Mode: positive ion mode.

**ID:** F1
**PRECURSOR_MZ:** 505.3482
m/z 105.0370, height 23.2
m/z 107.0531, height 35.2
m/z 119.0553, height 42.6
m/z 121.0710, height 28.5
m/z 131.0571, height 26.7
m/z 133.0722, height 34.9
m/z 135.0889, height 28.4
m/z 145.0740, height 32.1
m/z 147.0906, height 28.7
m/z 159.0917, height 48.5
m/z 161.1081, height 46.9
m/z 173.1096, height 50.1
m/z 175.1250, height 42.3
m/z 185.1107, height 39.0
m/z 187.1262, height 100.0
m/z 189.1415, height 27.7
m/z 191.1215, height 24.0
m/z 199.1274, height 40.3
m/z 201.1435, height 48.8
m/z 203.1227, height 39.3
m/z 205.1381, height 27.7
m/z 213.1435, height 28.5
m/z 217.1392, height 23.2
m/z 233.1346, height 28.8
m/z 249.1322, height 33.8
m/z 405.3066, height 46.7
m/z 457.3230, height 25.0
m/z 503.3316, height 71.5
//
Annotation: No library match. No confident formula. Low-mass fragments fit 159.0917 C10H11N2+. RT 4.2 min.

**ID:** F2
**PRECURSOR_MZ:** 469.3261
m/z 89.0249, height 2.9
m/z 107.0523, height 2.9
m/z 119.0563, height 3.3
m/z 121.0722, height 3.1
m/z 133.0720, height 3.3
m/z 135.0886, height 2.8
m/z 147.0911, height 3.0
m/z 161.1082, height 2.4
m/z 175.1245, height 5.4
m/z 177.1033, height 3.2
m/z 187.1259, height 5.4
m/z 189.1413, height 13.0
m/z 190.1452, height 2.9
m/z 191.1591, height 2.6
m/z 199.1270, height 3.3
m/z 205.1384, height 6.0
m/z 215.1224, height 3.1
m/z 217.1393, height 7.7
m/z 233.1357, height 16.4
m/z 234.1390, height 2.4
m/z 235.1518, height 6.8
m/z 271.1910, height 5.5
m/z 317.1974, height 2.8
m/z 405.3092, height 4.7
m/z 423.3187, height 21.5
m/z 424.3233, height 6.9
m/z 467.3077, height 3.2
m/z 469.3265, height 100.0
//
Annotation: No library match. No confident formula. Precursor loses CH2O2 to 423.3187, CH2O2 + H2O to 405.3092. RT 5.4 min.

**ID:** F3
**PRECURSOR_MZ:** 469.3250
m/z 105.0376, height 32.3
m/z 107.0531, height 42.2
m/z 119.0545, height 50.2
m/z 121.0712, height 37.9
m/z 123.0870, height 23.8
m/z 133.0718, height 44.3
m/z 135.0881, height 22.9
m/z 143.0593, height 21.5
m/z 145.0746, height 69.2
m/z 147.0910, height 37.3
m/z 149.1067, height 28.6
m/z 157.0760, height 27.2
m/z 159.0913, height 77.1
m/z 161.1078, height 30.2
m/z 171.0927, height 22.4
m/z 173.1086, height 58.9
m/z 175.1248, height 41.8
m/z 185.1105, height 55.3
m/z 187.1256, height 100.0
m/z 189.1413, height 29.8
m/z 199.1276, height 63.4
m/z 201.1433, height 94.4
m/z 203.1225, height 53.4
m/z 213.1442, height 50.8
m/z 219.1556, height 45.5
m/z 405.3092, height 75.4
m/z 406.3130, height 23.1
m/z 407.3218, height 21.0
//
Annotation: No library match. No confident formula. Low-mass fragments fit 159.0913 C10H11N2+, 157.0760 C10H9N2+. RT 4.0 min.

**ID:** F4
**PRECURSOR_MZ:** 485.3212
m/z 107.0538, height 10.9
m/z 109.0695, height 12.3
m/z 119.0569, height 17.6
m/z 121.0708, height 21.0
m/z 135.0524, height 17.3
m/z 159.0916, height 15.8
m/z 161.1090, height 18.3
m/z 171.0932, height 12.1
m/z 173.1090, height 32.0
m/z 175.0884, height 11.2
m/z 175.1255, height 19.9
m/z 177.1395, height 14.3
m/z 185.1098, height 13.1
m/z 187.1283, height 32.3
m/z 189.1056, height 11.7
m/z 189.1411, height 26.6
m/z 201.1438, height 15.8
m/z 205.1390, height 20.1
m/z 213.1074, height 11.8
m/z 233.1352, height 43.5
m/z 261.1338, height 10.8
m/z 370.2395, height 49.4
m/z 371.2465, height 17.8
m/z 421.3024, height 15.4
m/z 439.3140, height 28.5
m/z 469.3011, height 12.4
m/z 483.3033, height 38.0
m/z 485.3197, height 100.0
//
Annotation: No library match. No confident formula. Precursor loses CH2O2 to 439.3140. Low-mass fragments fit 159.0916 C10H11N2+. RT 4.3 min.

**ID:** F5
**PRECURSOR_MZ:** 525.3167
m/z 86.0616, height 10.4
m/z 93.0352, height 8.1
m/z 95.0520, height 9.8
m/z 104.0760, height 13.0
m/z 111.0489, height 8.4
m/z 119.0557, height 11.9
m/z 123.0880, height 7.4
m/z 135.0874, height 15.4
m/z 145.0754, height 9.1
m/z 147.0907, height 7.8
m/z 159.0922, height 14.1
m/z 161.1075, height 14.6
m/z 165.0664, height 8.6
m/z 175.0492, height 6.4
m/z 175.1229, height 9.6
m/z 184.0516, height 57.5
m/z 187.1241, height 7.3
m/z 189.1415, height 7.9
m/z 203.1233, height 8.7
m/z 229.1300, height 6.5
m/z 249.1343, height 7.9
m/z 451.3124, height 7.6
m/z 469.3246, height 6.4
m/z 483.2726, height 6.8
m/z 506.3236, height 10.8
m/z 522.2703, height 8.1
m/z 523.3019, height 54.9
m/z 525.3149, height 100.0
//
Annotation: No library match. No confident formula. Low-mass fragments fit 161.1075 C10H13N2+. RT 4.2 min.

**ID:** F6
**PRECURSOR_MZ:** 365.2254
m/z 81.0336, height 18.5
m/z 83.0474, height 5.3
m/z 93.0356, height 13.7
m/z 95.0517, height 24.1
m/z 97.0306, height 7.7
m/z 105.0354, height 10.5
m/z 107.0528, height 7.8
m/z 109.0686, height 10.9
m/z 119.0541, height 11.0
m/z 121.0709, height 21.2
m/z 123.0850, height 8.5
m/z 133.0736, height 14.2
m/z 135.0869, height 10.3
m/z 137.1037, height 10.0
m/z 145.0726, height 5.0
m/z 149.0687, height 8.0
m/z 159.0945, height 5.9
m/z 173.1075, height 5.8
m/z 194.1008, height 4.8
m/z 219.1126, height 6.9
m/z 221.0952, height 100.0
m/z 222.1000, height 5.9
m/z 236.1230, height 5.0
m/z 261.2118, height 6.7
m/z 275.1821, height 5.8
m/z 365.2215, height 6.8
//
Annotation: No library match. No confident formula. Low-mass fragments fit 173.1075 C11H13N2+, 81.0336 C5H5O+. RT 5.0 min.

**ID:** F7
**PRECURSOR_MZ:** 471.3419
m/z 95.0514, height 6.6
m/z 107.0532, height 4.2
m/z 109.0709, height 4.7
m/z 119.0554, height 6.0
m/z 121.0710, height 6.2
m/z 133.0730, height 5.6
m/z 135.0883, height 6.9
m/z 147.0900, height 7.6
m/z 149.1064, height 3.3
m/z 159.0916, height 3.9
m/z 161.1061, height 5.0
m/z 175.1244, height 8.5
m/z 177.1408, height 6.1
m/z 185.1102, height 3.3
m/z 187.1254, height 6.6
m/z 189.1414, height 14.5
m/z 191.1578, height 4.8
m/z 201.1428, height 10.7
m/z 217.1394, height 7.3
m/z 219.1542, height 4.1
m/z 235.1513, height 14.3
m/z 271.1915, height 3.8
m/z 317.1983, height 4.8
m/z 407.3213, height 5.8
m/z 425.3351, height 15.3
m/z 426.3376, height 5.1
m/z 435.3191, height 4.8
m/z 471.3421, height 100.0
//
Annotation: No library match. No confident formula. Precursor loses 2 H2O to 435.3191, CH2O2 to 425.3351. Low-mass fragments fit 159.0916 C10H11N2+. RT 5.1 min.

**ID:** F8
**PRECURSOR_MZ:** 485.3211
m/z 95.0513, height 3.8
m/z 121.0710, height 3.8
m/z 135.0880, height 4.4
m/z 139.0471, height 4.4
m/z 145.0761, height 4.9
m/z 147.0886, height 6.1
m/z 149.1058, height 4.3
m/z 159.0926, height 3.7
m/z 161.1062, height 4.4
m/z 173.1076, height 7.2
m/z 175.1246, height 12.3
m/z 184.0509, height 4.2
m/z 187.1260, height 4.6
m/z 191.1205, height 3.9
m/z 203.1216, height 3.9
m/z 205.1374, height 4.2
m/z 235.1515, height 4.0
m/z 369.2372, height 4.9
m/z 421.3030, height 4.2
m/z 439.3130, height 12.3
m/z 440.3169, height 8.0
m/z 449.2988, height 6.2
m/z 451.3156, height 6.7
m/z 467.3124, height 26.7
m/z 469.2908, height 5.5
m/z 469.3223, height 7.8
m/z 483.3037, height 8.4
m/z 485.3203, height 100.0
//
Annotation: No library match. No confident formula. Precursor loses 2 H2O to 449.2988, CH2O2 + H2O to 421.3030. Low-mass fragments fit 173.1076 C11H13N2+, 145.0761 C9H9N2+. RT 4.7 min.

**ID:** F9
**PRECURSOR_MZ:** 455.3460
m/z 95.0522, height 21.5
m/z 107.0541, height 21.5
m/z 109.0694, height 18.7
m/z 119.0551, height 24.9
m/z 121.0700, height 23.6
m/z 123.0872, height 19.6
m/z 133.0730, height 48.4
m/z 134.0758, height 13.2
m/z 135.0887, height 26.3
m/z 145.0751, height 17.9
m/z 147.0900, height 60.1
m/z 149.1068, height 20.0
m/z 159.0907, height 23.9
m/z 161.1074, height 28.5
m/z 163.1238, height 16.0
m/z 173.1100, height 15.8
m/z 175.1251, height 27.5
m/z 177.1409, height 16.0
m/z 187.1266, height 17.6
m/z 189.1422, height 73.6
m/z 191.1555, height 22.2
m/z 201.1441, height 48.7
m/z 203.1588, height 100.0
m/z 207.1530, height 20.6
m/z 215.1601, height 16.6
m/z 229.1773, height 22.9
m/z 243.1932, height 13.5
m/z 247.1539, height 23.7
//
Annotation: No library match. No confident formula. Low-mass fragments fit 161.1074 C10H13N2+, 149.1068 C9H13N2+. RT 5.7 min.

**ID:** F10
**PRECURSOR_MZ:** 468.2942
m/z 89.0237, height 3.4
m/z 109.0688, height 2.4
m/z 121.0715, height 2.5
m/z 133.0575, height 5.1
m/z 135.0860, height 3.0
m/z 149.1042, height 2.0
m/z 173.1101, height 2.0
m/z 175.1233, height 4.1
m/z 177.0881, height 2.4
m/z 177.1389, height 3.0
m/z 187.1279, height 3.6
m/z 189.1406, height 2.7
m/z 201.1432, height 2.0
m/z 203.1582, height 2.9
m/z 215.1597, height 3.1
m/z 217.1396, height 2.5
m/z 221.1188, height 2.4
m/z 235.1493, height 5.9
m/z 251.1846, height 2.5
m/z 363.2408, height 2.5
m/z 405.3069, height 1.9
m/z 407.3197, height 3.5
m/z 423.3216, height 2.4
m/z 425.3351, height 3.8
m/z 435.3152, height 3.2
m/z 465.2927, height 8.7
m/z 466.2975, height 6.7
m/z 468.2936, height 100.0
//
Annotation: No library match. No confident formula. Low-mass fragments fit 89.0237 C3H5O3+. RT 5.3 min.

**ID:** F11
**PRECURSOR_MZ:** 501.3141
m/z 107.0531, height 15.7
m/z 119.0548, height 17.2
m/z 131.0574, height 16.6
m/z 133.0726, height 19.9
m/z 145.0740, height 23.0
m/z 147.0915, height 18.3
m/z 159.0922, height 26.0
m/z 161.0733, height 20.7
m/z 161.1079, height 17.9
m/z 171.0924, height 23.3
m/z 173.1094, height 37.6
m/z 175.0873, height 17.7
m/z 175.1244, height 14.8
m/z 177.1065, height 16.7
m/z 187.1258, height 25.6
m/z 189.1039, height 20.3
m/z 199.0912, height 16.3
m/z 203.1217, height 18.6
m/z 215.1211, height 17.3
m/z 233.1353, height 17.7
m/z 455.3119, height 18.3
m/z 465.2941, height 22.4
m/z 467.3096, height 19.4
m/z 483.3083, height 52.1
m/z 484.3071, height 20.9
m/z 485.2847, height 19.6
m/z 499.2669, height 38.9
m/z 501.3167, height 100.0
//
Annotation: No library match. No confident formula. Low-mass fragments fit 147.0915 C9H11N2+. RT 3.8 min.

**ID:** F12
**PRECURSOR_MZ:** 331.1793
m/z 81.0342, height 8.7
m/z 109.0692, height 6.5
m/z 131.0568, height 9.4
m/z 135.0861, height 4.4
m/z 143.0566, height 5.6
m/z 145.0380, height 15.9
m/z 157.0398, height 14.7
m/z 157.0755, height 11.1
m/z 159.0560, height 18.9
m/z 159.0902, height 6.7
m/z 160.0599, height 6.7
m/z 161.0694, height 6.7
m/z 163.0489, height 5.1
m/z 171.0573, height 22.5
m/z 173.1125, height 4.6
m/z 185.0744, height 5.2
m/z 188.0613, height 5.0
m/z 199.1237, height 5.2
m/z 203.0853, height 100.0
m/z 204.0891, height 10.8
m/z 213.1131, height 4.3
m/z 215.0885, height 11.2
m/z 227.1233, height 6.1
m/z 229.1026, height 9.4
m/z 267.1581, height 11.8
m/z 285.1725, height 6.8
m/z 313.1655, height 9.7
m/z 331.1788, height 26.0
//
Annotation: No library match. Candidate ion formulas, none certain: C15H28N2O4P+ (43% of fragment height). Low-mass fragments fit 157.0755 C10H9N2+. RT 4.0 min.

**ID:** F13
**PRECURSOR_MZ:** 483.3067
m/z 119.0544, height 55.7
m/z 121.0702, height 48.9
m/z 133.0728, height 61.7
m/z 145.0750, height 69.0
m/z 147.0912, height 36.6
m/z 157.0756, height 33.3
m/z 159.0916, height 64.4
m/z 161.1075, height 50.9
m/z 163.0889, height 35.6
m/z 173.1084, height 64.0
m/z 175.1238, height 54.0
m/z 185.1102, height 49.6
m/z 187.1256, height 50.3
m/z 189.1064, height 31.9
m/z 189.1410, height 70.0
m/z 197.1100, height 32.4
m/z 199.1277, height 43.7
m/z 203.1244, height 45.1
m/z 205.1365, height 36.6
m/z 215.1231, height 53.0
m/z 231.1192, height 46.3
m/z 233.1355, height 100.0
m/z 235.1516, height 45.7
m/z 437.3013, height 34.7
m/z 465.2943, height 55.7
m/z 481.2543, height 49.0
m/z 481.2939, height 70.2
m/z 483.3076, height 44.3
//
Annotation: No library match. No confident formula. Precursor loses H2O to 465.2943, CH2O2 to 437.3013. Low-mass fragments fit 161.1075 C10H13N2+, 159.0916 C10H11N2+, 157.0756 C10H9N2+, 147.0912 C9H11N2+. RT 4.1 min.

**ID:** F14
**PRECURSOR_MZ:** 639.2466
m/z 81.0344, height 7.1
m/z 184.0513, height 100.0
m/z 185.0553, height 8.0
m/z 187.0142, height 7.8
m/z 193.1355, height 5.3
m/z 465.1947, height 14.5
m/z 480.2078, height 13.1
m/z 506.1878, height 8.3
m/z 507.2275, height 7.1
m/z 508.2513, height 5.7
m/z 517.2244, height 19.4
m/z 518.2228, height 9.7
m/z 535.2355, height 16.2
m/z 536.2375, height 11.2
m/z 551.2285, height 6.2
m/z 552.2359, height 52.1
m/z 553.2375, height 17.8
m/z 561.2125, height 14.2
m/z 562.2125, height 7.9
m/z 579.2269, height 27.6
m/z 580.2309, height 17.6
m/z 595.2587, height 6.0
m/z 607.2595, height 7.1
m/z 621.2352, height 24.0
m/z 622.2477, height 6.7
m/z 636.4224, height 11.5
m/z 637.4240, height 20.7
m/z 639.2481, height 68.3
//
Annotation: Ion C35H35N4O8+, likely [M+H]+ of C35H34N4O8; structure open. (p = 0.76). RT 5.6 min.
Peak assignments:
  81.0344 = C5H5O+
  184.0513 = C10H6N3O+
  465.1947 = C33H25N2O+
  480.2078 = C33H26N3O+
  506.1878 = C34H24N3O2+
  507.2275 = C32H31N2O4+
  517.2244 = C32H29N4O3+
  551.2285 = C32H31N4O5+ loss of C3H4O3
  552.2359 = C32H32N4O5+•
  561.2125 = C33H29N4O5+ loss of C2H6O3
  580.2309 = C33H32N4O6+•
  621.2352 = C35H33N4O7+ loss of H2O
  639.2481 = precursor

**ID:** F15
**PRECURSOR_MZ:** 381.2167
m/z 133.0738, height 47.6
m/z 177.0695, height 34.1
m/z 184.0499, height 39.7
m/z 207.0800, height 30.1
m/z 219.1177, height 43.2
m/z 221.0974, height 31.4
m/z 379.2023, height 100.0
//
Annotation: Best ion formula, uncertain: C23H29N2O3+. A better scan would help confirm this. RT 4.7 min.

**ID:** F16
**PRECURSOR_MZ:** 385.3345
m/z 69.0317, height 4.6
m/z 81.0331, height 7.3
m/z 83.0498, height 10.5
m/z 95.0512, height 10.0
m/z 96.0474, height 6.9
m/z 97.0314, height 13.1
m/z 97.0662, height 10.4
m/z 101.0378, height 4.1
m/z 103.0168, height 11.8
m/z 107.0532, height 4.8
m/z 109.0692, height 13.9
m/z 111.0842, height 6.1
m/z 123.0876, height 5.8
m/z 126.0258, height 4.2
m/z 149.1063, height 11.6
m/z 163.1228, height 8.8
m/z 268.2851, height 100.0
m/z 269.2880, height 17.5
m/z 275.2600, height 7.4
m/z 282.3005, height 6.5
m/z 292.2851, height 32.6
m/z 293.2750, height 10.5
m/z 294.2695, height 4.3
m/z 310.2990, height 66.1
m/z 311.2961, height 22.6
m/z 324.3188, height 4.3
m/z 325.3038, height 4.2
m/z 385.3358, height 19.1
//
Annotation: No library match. No confident formula. Low-mass fragments fit 163.1228 C10H15N2+, 81.0331 C5H5O+. RT 5.5 min.

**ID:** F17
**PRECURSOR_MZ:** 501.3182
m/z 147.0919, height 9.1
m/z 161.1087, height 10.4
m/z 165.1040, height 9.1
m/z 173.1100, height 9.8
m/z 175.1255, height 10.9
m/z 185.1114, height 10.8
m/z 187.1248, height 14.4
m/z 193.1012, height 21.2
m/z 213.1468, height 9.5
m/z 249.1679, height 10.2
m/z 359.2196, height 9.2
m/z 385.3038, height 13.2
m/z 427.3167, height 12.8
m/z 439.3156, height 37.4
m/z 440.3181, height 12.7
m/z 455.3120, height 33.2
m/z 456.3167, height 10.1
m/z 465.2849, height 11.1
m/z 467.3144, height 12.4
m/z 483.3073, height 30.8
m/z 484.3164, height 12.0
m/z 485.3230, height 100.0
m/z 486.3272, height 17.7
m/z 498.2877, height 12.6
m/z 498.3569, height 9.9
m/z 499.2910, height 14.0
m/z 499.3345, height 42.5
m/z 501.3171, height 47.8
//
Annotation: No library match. No confident formula. Precursor loses H2O to 483.3073, CH2O2 to 455.3120, C2H2O3 to 427.3167. Low-mass fragments fit 147.0919 C9H11N2+. RT 4.8 min.

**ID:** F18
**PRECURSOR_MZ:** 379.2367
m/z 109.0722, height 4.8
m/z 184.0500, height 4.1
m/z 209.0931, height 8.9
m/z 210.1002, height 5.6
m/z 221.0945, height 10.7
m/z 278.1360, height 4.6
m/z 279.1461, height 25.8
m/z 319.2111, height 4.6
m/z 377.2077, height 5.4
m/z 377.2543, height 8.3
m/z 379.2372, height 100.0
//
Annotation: Best ion formula, uncertain: C22H32N2NaO2+. (p = 0.57). RT 5.0 min.
Peak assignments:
  184.0500 = C10H9NaO2+•
  209.0931 = C13H14NaO+
  221.0945 = C14H14NaO+
  279.1461 = C16H20N2NaO+
  379.2372 = precursor

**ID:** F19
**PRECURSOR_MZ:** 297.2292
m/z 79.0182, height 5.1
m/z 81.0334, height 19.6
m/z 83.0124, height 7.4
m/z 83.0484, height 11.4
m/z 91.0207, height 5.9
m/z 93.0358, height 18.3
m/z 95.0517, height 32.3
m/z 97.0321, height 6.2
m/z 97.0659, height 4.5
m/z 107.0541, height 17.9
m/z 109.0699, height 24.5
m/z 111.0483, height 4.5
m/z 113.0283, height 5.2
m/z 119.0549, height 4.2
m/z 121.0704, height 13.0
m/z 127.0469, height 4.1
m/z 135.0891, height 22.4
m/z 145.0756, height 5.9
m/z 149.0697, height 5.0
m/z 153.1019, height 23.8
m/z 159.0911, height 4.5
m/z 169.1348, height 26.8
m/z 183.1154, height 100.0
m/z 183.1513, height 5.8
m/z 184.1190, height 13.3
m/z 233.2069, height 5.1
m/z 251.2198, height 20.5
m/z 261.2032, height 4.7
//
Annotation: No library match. No confident formula. Low-mass fragments fit 153.1019 C8H13N2O+, 83.0124 C4H3O2+, 81.0334 C5H5O+, 79.0182 C5H3O+. RT 5.4 min.

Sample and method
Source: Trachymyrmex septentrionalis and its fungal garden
Mass spectrometer: impact HD
Study design: Extracts of Trachymyrmex septentrionalis fungus gardens were collected on sampling trips in New Jersey (2017) and North Carolina (2019) and profiled by LC-MS/MS. The design is observational, comparing sampling region and garden chamber, with blanks, QC and standards included.
Sample metadata: extract: dichloromethane:methanol 2:1; material: fungus garden; latitude and longitude as deposited: 39.87 N, 74.53 W
Study: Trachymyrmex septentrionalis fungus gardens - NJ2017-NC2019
